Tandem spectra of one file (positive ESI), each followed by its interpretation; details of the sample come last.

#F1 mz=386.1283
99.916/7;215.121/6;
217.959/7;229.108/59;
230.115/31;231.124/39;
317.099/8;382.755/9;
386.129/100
Likely formula C18H19N5O3S ([M+H]+, ion C18H20N5O3S+). This scan alone may not settle the call. Eluted at 5.2 min.
Fragment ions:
  229.108 C12H13N4O+ (loss of C6H7NO2S)
  231.124 C12H15N4O+ (loss of C6H5NO2S)
  386.129 C18H20N5O3S+ precursor
Candidates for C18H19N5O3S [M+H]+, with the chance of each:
  0.21 Nc1ccc(S(=O)(=O)Nc2nc3ccccc3nc2N2CCOCC2)cc1
  0.79 something else

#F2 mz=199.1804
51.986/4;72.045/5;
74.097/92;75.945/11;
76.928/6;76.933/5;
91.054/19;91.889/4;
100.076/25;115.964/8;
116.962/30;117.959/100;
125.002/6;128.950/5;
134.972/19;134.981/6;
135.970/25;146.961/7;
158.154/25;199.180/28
Tentative composition C11H23N2O+. Eluted at 5.5 min.

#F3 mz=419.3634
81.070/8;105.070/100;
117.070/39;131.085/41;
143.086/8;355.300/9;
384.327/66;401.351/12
Likely formula C26H46N2O2 ([M+H]+, ion C26H47N2O2+). Eluted at 5.6 min.
Fragment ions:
  81.070 C6H9+
  105.070 C8H9+
  117.070 C9H9+
  131.085 C10H11+
  143.086 C11H11+
  355.300 C25H39O+ (loss of CH8N2O)
  384.327 C26H42NO+ (loss of H2O + NH3)
  401.351 C26H45N2O+ (loss of H2O)

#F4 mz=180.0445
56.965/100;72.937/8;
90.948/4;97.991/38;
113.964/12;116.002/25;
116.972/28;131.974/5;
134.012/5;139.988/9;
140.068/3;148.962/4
Probably not a sample metabolite as such: calcium adduct ion, CaC6H10N3O+. Eluted at 6.9 min.

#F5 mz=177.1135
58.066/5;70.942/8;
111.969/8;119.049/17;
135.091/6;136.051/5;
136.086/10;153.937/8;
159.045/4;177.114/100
Tentative composition C9H13N4+. Another ion of the same compound would help confirm this. Eluted at 7.8 min.

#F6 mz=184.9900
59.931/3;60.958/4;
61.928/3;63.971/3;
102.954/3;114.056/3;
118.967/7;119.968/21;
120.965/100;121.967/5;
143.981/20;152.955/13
Likely inorganic or metal-containing ion. Eluted at 8.1 min.

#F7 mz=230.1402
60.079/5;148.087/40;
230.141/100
Likely formula C12H15N5 ([M+H]+, ion C12H16N5+). This scan alone may not settle the call. Eluted at 9.5 min.
Fragment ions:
  148.087 C8H10N3+ (loss of C4H6N2)
  230.141 C12H16N5+ precursor

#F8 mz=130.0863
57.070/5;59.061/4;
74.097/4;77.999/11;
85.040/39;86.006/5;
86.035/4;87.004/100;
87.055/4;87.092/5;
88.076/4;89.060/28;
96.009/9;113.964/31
The ion is C6H12NO2+. Some main peaks are unassigned, so the spectrum may be mixed. Eluted at 11.8 min.

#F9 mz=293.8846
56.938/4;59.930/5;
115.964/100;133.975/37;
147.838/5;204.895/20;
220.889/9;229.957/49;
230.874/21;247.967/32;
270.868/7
Likely inorganic or metal-containing ion. Eluted at 11.9 min.

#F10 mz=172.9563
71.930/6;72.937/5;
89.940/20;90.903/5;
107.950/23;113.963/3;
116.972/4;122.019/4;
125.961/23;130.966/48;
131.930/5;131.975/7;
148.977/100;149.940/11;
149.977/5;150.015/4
Likely inorganic or metal-containing ion. Eluted at 12.4 min.

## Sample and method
Source given for the study: C57BL/6N
Mass spectrometer: Q Exactive
Study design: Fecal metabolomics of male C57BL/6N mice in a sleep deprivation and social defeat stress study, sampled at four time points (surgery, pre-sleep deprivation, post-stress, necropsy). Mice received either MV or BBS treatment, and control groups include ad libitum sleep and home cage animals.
Extract: methanol-water (1:1)
Method: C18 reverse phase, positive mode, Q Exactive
Latitude and longitude as deposited: 42.06 N, 87.67 W
Time: necropsy
Project: ONR Primary - Stool
Keywords: sleep, GNPS, ONR, Stool, Metabolomics
